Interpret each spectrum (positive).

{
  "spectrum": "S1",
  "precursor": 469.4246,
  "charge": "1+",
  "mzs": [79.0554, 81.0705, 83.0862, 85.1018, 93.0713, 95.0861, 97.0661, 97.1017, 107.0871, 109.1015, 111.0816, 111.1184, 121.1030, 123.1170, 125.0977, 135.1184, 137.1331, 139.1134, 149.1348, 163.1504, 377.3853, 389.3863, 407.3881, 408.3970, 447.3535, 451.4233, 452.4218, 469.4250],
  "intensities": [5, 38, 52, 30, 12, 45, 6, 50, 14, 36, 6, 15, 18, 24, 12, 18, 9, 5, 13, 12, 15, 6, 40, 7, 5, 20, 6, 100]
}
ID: A weak lead: MG 26:1, C29H56O4, [M+H]+. tR 6.2 min.
Peak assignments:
- 469.4250: precursor
- 407.3881: C27H51O2+ (loss of C2H6O2)
- 137.1331: C10H17+
- 123.1170: C9H15+
- 111.0816: C7H11O+
- 109.1015: C8H13+
- 97.1017: C7H13+
- 95.0861: C7H11+
- 85.1018: C6H13+
- 83.0862: C6H11+
- 81.0705: C6H9+

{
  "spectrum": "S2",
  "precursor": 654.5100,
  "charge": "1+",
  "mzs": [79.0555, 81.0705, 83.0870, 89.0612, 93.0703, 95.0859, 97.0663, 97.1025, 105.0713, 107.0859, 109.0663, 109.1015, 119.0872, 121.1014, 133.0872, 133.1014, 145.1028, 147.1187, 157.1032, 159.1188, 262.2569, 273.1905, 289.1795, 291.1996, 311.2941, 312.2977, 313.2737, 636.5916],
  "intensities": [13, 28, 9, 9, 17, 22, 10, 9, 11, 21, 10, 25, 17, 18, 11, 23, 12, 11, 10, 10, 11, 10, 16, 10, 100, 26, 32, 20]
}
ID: Ion formula probably C41H68NO5+. Another ion of the same compound would help confirm this. tR 6.1 min.
Peak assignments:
- 313.2737: C19H37O3+
- 311.2941: C20H39O2+
- 291.1996: C21H25N+•
- 289.1795: C18H25O3+
- 133.1014: C10H13+
- 121.1014: C9H13+
- 109.1015: C8H13+
- 107.0859: C8H11+
- 95.0859: C7H11+
- 93.0703: C7H9+
- 81.0705: C6H9+

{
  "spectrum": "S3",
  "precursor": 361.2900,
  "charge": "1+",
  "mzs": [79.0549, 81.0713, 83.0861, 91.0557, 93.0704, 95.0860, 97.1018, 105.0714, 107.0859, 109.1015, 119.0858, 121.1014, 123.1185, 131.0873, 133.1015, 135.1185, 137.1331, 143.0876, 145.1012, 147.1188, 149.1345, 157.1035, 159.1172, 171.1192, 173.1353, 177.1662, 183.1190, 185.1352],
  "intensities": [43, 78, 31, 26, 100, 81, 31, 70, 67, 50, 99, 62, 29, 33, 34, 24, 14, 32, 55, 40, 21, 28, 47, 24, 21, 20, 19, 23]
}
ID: By mass alone: 159.1172 C12H15+, 145.1012 C11H13+, 137.1331 C10H17+, 133.1015 C10H13+, 121.1014 C9H13+, 119.0858 C9H11+, 109.1015 C8H13+, 107.0859 C8H11+, 97.1018 C7H13+, 95.0860 C7H11+, 93.0704 C7H9+, 83.0861 C6H11+, 79.0549 C6H7+. Candidate ion formulas, none certain: C27H37+, score 0.14. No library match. tR 6.0 min.

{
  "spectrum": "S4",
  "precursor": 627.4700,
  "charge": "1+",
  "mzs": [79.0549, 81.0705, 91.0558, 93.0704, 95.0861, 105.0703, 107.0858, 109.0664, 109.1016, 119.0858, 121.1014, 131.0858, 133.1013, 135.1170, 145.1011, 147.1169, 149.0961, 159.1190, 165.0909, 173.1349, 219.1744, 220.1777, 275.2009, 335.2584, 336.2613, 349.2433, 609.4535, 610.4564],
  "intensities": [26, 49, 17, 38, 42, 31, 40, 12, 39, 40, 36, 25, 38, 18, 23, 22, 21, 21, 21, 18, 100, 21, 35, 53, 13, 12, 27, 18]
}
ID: By mass alone: 147.1169 C11H15+, 145.1011 C11H13+, 135.1170 C10H15+, 133.1013 C10H13+, 131.0858 C10H11+, 121.1014 C9H13+, 119.0858 C9H11+, 109.1016 C8H13+, 107.0858 C8H11+, 105.0703 C8H9+, 95.0861 C7H11+, 93.0704 C7H9+, 81.0705 C6H9+, 79.0549 C6H7+. Formula: undetermined. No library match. tR 6.1 min.

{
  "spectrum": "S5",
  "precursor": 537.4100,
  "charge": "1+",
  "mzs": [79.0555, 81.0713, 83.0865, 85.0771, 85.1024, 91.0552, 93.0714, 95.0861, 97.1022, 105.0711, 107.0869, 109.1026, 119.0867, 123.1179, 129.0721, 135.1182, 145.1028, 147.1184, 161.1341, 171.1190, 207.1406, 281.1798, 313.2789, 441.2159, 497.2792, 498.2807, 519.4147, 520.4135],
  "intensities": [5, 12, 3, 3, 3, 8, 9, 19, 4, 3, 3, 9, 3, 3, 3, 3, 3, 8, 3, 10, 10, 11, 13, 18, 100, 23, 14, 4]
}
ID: By mass alone: 95.0861 C7H11+, 91.0552 C7H7+. Formula: undetermined. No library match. tR 6.2 min.

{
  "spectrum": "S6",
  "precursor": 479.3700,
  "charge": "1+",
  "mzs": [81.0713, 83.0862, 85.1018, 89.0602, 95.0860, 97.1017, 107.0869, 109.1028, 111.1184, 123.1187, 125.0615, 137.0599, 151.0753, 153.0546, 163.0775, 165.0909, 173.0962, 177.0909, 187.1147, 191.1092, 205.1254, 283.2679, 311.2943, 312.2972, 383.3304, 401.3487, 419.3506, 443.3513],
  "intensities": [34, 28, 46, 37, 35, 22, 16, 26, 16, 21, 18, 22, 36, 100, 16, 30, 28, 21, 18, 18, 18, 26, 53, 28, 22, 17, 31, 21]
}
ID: Ion formula probably C29H51O5+. A better scan would help confirm this. tR 6.1 min.
Peak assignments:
- 443.3513: C29H47O3+ (loss of 2 H2O)
- 383.3304: C27H43O+ (loss of C2H8O4)
- 311.2943: C20H39O2+
- 177.0909: C11H13O2+
- 173.0962: C12H13O+
- 165.0909: C10H13O2+
- 153.0546: C8H9O3+
- 151.0753: C9H11O2+
- 137.0599: C8H9O2+
- 97.1017: C7H13+
- 95.0860: C7H11+
- 85.1018: C6H13+
- 83.0862: C6H11+

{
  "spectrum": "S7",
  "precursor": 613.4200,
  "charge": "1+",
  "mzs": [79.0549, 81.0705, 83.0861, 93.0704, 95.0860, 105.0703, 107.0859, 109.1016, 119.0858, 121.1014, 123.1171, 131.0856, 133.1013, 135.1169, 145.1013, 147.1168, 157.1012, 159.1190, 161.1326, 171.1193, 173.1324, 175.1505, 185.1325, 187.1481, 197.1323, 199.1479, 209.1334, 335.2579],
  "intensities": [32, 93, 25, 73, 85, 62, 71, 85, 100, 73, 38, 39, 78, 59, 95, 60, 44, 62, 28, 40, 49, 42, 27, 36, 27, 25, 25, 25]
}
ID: By mass alone: 173.1324 C13H17+, 161.1326 C12H17+, 157.1012 C12H13+, 147.1168 C11H15+, 145.1013 C11H13+, 135.1169 C10H15+, 133.1013 C10H13+, 131.0856 C10H11+, 123.1171 C9H15+, 121.1014 C9H13+, 119.0858 C9H11+, 109.1016 C8H13+, 107.0859 C8H11+, 105.0703 C8H9+, 95.0860 C7H11+, 93.0704 C7H9+, 83.0861 C6H11+, 81.0705 C6H9+, 79.0549 C6H7+. Formula: undetermined. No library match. tR 6.2 min.

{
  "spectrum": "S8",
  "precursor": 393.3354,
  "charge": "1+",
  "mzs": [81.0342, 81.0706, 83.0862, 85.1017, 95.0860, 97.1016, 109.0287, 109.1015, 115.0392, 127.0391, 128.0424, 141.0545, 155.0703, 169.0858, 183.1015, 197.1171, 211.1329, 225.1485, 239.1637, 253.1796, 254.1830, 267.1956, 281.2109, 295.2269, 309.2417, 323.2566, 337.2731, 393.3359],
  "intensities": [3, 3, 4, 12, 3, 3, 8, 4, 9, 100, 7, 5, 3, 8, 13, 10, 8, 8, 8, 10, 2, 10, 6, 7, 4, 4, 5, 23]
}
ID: By mass alone: 115.0392 C5H7O3+, 109.0287 C6H5O2+, 85.1017 C6H13+. Formula: undetermined. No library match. tR 6.3 min.

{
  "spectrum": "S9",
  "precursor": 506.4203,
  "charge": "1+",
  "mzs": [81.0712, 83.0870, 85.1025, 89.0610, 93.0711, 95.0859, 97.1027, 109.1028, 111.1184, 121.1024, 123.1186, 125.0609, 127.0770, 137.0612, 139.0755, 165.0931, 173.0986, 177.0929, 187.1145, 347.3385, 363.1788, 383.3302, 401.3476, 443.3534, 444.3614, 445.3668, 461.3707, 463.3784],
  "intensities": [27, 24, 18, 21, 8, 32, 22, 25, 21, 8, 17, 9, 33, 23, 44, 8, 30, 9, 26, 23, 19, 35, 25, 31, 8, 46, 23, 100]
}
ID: Ion formula probably C31H56NO4+. tR 6.2 min.

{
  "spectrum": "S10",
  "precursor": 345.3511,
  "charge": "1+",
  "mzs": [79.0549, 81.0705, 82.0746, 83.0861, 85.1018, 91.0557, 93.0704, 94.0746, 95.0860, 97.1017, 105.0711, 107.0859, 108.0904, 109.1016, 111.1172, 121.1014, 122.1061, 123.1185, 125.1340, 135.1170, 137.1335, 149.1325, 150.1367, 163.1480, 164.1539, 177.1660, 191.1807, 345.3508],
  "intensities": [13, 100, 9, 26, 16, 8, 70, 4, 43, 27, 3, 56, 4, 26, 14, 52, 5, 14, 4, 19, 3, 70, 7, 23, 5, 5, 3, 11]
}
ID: Ion formula probably C25H45+. tR 6.0 min.
Peak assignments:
- 345.3508: precursor
- 163.1480: C12H19+
- 149.1325: C11H17+
- 135.1170: C10H15+
- 121.1014: C9H13+
- 111.1172: C8H15+
- 109.1016: C8H13+
- 107.0859: C8H11+
- 97.1017: C7H13+
- 95.0860: C7H11+
- 93.0704: C7H9+
- 85.1018: C6H13+
- 83.0861: C6H11+
- 81.0705: C6H9+
- 79.0549: C6H7+

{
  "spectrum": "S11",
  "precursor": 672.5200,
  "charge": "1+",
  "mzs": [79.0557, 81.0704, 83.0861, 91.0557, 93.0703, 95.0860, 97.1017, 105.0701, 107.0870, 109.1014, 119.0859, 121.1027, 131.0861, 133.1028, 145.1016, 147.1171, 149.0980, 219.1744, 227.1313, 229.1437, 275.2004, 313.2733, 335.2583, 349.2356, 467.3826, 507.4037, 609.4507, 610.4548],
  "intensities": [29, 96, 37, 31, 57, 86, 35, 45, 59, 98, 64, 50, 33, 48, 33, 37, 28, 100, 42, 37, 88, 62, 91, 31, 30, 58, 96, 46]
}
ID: By mass alone: 147.1171 C11H15+, 145.1016 C11H13+, 131.0861 C10H11+, 119.0859 C9H11+, 109.1014 C8H13+, 105.0701 C8H9+, 97.1017 C7H13+, 95.0860 C7H11+, 93.0703 C7H9+, 83.0861 C6H11+, 81.0704 C6H9+. Formula: undetermined. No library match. tR 6.1 min.

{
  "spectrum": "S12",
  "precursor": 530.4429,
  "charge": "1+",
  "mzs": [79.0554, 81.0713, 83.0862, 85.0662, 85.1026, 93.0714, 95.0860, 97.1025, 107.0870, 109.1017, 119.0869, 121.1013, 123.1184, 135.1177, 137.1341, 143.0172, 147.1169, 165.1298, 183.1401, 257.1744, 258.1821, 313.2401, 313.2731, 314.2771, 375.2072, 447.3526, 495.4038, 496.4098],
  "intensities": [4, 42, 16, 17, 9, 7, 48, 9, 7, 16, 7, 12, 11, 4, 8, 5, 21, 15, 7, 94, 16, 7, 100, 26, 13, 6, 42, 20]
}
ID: Ion formula probably C30H60NO6+. tR 6.2 min.
Peak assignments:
- 495.4038: C30H55O5+ (loss of H2O + NH3)
- 313.2731: C19H37O3+
- 257.1744: C14H25O4+
- 147.1169: C11H15+
- 121.1013: C9H13+
- 109.1017: C8H13+
- 95.0860: C7H11+
- 83.0862: C6H11+

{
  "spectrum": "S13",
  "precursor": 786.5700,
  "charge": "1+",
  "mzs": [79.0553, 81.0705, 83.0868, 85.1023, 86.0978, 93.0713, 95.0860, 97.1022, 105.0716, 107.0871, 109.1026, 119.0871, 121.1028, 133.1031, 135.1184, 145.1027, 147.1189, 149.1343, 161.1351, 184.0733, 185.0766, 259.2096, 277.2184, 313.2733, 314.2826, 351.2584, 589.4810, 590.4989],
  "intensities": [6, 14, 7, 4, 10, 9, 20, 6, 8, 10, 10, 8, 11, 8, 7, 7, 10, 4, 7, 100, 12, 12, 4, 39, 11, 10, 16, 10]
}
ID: By mass alone: 95.0860 C7H11+, 81.0705 C6H9+. Formula: undetermined. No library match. tR 6.3 min.

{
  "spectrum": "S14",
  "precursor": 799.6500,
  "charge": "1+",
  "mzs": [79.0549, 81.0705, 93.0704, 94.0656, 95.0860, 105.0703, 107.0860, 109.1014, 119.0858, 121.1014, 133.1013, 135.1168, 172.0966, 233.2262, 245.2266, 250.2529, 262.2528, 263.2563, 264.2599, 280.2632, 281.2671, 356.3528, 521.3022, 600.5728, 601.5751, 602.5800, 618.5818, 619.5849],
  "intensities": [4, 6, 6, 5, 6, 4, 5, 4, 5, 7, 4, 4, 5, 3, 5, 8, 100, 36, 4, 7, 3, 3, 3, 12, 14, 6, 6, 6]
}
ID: Likely the lipid HexCer 40:2;O3 (C46H87NO9, [M+H]+). The selected precursor is its M+1 isotope peak. tR 6.4 min.

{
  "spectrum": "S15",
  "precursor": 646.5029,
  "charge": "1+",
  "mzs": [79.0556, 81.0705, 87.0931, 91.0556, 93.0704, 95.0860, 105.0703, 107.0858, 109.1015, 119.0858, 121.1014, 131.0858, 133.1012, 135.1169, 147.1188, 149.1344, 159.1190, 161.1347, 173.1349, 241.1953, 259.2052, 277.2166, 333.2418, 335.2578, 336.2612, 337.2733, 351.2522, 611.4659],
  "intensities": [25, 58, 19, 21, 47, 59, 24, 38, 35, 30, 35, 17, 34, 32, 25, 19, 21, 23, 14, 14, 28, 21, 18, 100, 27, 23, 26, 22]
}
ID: Ion formula probably C39H68NO6+. tR 6.3 min.
Peak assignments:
- 611.4659: C39H63O5+ (loss of H2O + NH3)
- 351.2522: C21H35O4+
- 337.2733: C21H37O3+
- 335.2578: C21H35O3+
- 333.2418: C21H33O3+
- 277.2166: C18H29O2+
- 259.2052: C18H27O+
- 241.1953: C18H25+
- 135.1169: C10H15+
- 133.1012: C10H13+
- 131.0858: C10H11+
- 121.1014: C9H13+
- 119.0858: C9H11+
- 109.1015: C8H13+
- 107.0858: C8H11+
- 105.0703: C8H9+
- 95.0860: C7H11+
- 93.0704: C7H9+
- 81.0705: C6H9+

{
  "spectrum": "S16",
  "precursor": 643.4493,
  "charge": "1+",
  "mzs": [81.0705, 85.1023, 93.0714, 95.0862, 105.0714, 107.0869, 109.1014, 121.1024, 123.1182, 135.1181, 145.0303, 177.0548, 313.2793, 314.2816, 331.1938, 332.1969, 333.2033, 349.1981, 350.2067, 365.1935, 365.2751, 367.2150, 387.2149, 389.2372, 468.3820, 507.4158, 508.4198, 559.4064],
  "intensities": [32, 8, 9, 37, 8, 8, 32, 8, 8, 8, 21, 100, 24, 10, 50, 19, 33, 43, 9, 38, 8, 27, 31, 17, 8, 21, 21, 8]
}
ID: By mass alone: 109.1014 C8H13+, 95.0862 C7H11+, 81.0705 C6H9+. Formula: undetermined. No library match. tR 6.4 min.

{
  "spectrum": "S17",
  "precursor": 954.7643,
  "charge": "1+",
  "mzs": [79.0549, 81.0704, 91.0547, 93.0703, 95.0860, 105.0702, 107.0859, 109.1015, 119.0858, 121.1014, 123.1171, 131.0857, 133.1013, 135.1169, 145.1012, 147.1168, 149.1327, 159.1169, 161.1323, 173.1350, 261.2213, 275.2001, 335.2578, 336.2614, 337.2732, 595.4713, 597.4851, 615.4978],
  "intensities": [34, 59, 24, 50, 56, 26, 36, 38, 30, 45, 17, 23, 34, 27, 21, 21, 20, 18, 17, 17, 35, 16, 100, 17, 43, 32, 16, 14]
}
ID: By mass alone: 161.1323 C12H17+, 159.1169 C12H15+, 149.1327 C11H17+, 147.1168 C11H15+, 145.1012 C11H13+, 135.1169 C10H15+, 133.1013 C10H13+, 131.0857 C10H11+, 123.1171 C9H15+, 121.1014 C9H13+, 119.0858 C9H11+, 109.1015 C8H13+, 107.0859 C8H11+, 105.0702 C8H9+, 95.0860 C7H11+, 93.0703 C7H9+, 91.0547 C7H7+, 81.0704 C6H9+, 79.0549 C6H7+. Often a marker: 91.0547 (benzyl or tropylium); isomers are possible. Formula: undetermined. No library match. tR 6.3 min.

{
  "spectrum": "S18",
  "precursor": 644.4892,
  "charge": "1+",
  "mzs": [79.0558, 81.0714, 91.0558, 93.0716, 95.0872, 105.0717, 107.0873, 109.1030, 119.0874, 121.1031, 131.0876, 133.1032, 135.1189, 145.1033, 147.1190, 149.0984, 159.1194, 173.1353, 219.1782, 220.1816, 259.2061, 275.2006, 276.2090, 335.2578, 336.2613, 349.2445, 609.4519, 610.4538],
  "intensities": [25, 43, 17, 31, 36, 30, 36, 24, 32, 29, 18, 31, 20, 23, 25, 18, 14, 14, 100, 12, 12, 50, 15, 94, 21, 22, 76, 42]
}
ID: Neutral losses: H2O + NH3 to 609.4519. Formula: undetermined. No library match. tR 6.1 min.

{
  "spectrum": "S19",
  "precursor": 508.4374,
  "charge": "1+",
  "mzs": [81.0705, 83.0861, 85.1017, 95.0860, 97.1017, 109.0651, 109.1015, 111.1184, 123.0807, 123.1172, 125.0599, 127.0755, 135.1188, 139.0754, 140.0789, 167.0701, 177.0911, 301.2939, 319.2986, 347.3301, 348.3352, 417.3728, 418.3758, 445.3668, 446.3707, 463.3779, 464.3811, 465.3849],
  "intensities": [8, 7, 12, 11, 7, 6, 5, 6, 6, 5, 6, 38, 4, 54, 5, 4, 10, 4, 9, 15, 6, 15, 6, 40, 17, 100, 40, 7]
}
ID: Ion formula probably C31H58NO4+. A better scan would help confirm this. tR 6.2 min.
Peak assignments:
- 463.3779: C29H51O4+ (loss of C2H7N)
- 445.3668: C29H49O3+ (loss of C2H9NO)
- 417.3728: C28H49O2+ (loss of C3H9NO2)
- 347.3301: C24H43O+
- 319.2986: C22H39O+
- 177.0911: C11H13O2+
- 167.0701: C9H11O3+
- 139.0754: C8H11O2+
- 127.0755: C7H11O2+
- 125.0599: C7H9O2+
- 123.1172: C9H15+
- 123.0807: C8H11O+
- 109.1015: C8H13+
- 109.0651: C7H9O+
- 97.1017: C7H13+
- 95.0860: C7H11+
- 85.1017: C6H13+
- 83.0861: C6H11+
- 81.0705: C6H9+

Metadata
Sample origin: Zea mays
Mass spectrometer: Q-Exactive
This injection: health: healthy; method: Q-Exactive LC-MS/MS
Title: 3D-Maize I
Tags: Maize, Metabolomics, LC-MS/MS
